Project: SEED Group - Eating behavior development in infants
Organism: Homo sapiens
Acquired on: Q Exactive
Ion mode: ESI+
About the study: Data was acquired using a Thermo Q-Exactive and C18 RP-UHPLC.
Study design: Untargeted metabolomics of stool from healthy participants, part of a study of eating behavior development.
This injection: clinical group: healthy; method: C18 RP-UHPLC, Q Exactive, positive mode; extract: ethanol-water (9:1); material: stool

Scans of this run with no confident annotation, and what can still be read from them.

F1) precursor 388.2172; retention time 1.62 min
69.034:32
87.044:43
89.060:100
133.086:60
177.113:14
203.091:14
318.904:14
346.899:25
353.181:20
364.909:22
Best ion formula, uncertain: C15H34NO10+. This spectrum alone may not be enough to confirm it. (p = 0.56).
Assigned peaks: 353.181 C15H29O9+ loss of H2O + NH3; 203.091 C9H15O5+ loss of C6H19NO5; 177.113 C8H17O4+; 89.060 C4H9O2+; 87.044 C4H7O2+; 69.034 C4H5O+

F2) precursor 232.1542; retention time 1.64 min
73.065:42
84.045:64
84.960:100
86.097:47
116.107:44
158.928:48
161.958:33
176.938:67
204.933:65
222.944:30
The ion is C11H22NO4+. Some main peaks are unassigned, so the spectrum may be mixed.

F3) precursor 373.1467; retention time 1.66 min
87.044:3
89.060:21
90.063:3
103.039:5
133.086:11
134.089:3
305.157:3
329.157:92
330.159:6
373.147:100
Mass differences fit CO2 to 329.157. Low-mass fragments fit 103.039 C4H7O3+, 89.060 C4H9O2+. Often a marker: 89.060 (polyethylene glycol unit); isomers are possible. Ranked ion formulas (unconfirmed): C15H26NaO9+, score 0.40.

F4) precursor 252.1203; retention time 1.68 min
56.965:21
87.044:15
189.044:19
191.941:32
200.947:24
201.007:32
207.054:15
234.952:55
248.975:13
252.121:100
Best ion formula, uncertain: C11H19NNaO4+. Another ion of the same compound would help confirm this. Some main peaks are unassigned, so the spectrum may be mixed.

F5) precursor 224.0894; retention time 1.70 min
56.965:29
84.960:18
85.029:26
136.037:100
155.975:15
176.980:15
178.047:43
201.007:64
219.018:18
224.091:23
Best ion formula, uncertain: C9H15NNaO4+. Some main peaks are unassigned, so the spectrum may be mixed.

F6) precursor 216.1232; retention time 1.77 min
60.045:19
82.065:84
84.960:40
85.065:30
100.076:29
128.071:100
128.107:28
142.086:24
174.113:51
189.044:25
Likely formula C10H17NO4 ([M+H]+, ion C10H18NO4+). Likely class: Carboxylic acids and derivatives. (p = 0.76).
Assigned peaks: 174.113 C8H16NO3+ loss of C2H2O; 142.086 C7H12NO2+ loss of C3H6O2; 128.107 C7H14NO+ loss of C3H4O3; 128.071 C6H10NO2+ loss of C4H8O2; 100.076 C5H10NO+ loss of C5H8O3; 85.065 C5H9O+ loss of C5H9NO3; 82.065 C5H8N+ loss of C5H10O4; 60.045 C2H6NO+ loss of C8H12O3

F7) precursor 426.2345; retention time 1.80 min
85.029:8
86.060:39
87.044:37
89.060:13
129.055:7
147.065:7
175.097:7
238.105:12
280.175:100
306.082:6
Best ion formula, uncertain: C19H32N5O6+. Another ion of the same compound would help confirm this. (p = 0.72).
Assigned peaks: 280.175 C12H26NO6+ loss of C7H6N4; 238.105 C10H14N4O3+•; 147.065 C6H11O4+; 129.055 C6H9O3+; 89.060 C4H9O2+; 87.044 C4H7O2+; 86.060 C4H8NO+; 85.029 C4H5O2+

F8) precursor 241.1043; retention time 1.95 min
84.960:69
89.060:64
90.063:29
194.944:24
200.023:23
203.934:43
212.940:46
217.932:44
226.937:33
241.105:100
Low-mass fragments fit 89.060 C4H9O2+. Often a marker: 89.060 (polyethylene glycol unit); isomers are possible.
